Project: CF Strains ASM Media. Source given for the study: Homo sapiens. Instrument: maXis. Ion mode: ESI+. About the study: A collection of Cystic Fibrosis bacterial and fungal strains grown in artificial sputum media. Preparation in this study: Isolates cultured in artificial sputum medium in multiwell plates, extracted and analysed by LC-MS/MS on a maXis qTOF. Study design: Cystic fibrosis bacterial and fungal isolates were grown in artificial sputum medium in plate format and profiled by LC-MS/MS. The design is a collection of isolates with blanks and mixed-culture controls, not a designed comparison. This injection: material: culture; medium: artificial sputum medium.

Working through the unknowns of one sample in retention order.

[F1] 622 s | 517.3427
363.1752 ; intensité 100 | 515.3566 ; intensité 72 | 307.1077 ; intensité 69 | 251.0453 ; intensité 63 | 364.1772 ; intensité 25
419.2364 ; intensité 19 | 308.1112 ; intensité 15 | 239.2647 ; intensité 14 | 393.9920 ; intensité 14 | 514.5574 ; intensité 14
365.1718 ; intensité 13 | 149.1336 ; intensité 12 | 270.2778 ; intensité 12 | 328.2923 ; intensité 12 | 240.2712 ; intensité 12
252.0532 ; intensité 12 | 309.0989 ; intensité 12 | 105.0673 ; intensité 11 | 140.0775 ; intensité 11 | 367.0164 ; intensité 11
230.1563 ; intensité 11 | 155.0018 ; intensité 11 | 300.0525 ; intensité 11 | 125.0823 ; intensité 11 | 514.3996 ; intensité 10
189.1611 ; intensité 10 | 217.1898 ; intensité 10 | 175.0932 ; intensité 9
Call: The ion is C31H50O4P+. This scan alone may not settle the call.

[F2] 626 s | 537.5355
282.2787 ; intensité 100 C18H36NO+ | 299.3061 ; intensité 18 C18H39N2O+ | 281.2929 ; intensité 17 C18H37N2+ | 283.2827 ; intensité 14 | 497.2766 ; intensité 6
300.3145 ; intensité 5 | 284.2903 ; intensité 5
Call: [M+H]+ of C34H68N2O2; a weak lead is N-[2-(hexadecanoylamino)ethyl]hexadecanamide, CCCCCCCCCCCCCCCC(=O)NCCNC(=O)CCCCCCCCCCCCCCC or something close to it. This scan alone may not settle the call.
Chance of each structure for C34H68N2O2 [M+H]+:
  N-[2-(hexadecanoylamino)ethyl]hexadecanamide, CCCCCCCCCCCCCCCC(=O)NCCNC(=O)CCCCCCCCCCCCCCC 0.56
  2-hexyl-N-[2-(2-hexyldecanoylamino)ethyl]decanamide, CCCCCCCCC(CCCCCC)C(=O)NCCNC(=O)C(CCCCCC)CCCCCCCC 0.03
  other 0.41

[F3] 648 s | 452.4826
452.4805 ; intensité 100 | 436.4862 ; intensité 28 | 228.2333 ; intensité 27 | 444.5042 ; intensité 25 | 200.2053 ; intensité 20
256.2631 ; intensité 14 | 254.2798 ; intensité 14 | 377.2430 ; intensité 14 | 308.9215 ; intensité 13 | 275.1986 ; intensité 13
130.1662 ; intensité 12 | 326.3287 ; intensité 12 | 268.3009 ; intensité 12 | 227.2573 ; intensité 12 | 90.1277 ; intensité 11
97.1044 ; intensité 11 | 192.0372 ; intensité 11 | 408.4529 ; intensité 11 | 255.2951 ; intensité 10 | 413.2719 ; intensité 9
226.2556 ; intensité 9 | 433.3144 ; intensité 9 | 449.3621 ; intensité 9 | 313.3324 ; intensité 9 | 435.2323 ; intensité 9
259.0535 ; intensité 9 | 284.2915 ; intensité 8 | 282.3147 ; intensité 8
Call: Ion formula probably C30H62NO+.

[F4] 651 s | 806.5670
184.0728 ; intensité 100 C5H15NO4P+ | 806.5579 ; intensité 26 | 185.0729 ; intensité 15 | 748.4873 ; intensité 15 C42H71NO8P+ | 641.5078 ; intensité 12
146.9804 ; intensité 11 | 166.0976 ; intensité 10 | 87.0426 ; intensité 10 | 184.1182 ; intensité 9 | 745.4720 ; intensité 9
746.5200 ; intensité 8 | 233.1740 ; intensité 7 C12H25O4+ | 297.1841 ; intensité 7 | 623.5032 ; intensité 7 | 747.4853 ; intensité 7
200.8631 ; intensité 7 | 695.5319 ; intensité 7 | 748.0959 ; intensité 7 | 665.4170 ; intensité 7 C37H62O8P+ | 285.1971 ; intensité 7
491.4606 ; intensité 7 | 603.5532 ; intensité 7 | 804.5532 ; intensité 7 | 625.5219 ; intensité 6 | 208.8892 ; intensité 6
727.0421 ; intensité 6 | 789.6073 ; intensité 6 | 803.6672 ; intensité 6
Call: Probably PC 38:6, C46H80NO8P, as [M+H]+.

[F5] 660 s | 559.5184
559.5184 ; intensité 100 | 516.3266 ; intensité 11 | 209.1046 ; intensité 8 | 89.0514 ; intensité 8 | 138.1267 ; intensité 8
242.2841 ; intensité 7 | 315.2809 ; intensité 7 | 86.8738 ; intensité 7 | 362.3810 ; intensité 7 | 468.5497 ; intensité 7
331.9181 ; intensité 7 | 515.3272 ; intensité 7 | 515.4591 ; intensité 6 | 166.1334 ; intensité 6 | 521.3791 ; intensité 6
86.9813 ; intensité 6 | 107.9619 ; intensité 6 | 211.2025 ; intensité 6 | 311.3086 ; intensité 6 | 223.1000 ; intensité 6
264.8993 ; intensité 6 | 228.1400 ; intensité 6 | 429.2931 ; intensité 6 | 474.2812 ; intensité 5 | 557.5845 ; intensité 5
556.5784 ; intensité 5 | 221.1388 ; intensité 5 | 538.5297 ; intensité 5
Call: Ion formula probably C34H68N2NaO2+. Another ion of the same compound would help confirm this.

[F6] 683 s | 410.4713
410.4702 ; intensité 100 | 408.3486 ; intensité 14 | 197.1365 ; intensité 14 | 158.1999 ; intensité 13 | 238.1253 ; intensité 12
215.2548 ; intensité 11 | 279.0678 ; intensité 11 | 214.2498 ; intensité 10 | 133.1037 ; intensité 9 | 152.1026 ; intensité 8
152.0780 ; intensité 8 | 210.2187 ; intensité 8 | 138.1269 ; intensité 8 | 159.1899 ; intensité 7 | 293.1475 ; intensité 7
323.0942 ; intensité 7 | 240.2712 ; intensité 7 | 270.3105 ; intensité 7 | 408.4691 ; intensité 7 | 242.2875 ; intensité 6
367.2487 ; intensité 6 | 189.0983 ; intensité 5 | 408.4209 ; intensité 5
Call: Ion formula probably C28H60N+. This scan alone may not settle the call.

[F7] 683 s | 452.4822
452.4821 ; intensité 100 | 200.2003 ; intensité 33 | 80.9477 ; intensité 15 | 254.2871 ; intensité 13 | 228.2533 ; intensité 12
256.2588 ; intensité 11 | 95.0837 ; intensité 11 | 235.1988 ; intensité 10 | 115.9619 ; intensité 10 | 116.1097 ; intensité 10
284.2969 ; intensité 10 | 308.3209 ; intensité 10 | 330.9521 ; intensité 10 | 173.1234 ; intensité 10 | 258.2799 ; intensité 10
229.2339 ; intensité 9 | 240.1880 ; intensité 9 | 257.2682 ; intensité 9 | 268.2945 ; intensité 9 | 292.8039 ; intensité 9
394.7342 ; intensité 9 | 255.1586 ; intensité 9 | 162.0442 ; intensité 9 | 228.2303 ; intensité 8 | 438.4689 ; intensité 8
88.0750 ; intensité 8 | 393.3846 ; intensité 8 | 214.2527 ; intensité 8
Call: Ion formula probably C30H62NO+. This scan alone may not settle the call.

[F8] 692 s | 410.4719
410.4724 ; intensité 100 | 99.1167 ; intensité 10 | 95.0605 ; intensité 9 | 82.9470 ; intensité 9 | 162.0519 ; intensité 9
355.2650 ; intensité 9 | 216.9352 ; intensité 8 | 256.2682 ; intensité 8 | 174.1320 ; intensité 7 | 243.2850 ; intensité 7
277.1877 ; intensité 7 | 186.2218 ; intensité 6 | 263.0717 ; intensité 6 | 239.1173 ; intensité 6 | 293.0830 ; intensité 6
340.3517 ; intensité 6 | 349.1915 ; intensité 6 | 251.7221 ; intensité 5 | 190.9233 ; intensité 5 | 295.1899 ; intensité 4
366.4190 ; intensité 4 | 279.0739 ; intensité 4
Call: Ion formula probably C28H60N+.

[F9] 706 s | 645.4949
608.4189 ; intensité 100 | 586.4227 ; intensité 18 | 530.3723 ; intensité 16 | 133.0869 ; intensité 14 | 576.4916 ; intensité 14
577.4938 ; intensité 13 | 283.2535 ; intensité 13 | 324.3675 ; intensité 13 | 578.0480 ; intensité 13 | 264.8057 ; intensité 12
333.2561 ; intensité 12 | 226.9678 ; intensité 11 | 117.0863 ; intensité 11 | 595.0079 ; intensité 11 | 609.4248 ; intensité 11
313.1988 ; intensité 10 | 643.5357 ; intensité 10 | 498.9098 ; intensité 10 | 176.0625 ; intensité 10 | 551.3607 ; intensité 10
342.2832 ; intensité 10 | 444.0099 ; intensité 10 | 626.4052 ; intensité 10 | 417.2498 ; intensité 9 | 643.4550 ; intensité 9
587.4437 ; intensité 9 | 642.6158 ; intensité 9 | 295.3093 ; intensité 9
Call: Ion formula probably C35H70N2O6P+. This scan alone may not settle the call. Some main peaks are unassigned, so the spectrum may be mixed.

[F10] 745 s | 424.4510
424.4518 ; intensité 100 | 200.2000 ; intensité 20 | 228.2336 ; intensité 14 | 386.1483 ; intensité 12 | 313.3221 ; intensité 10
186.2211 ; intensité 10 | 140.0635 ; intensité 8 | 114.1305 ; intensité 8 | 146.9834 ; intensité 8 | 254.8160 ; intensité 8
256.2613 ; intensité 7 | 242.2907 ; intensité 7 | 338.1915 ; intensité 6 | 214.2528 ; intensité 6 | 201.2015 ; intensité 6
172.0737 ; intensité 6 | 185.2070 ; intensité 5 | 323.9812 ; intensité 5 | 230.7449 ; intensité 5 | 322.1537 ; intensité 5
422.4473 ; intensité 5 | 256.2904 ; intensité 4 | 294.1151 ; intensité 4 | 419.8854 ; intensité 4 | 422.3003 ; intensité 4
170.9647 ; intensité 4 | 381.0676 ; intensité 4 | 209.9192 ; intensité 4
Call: Ion formula probably C28H58NO+.

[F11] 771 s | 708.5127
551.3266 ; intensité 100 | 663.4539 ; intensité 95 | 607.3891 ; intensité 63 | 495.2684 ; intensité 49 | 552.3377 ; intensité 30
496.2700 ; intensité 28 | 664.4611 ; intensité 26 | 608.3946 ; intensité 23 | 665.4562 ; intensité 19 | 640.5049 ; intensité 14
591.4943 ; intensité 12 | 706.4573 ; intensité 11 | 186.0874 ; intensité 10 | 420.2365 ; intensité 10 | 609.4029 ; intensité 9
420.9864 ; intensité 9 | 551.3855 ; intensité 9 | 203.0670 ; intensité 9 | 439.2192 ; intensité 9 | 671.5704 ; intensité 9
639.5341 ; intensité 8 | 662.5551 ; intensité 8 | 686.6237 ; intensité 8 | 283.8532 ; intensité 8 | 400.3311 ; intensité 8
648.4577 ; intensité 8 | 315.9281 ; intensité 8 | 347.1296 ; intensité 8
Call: Losses from the precursor: C2H7N to 663.4539.

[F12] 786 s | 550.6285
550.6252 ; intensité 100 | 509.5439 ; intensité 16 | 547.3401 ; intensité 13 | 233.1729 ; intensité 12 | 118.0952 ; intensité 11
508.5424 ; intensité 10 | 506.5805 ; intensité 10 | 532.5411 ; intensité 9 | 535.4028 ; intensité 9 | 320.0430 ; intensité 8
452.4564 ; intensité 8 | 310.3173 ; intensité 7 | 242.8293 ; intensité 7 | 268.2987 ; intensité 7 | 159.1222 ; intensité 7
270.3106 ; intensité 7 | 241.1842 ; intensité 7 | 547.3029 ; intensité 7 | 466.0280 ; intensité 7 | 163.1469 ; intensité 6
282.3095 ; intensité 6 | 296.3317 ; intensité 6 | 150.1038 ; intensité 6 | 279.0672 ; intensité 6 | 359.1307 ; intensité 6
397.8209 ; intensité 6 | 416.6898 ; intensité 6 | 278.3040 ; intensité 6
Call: Ion formula probably C38H80N+.

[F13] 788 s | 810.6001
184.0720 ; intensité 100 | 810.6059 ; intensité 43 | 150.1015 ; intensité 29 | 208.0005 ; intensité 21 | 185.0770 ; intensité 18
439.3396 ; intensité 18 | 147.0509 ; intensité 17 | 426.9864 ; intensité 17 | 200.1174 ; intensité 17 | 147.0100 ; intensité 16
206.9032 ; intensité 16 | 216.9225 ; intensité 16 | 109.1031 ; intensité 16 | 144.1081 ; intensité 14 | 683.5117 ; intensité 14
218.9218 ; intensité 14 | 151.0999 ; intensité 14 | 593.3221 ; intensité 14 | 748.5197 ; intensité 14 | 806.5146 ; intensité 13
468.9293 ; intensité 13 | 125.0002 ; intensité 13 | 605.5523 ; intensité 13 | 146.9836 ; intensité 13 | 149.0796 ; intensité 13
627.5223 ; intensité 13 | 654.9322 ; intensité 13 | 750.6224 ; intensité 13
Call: Probably PC 38:4, C46H84NO8P, as [M+H]+.

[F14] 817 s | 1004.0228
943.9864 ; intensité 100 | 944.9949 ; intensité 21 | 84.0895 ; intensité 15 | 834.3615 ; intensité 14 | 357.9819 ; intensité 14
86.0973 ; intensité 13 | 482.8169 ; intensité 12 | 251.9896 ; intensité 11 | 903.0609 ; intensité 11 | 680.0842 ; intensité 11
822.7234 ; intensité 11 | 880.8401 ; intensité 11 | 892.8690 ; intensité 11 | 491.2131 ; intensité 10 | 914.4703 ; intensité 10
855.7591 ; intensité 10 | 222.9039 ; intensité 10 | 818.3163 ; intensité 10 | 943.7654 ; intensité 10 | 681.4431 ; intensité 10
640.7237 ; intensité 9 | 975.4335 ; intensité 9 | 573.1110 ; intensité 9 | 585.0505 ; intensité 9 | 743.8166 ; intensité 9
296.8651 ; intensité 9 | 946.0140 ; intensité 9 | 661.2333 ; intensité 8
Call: Fragments with one fitting formula: 86.0973 C5H12N+.
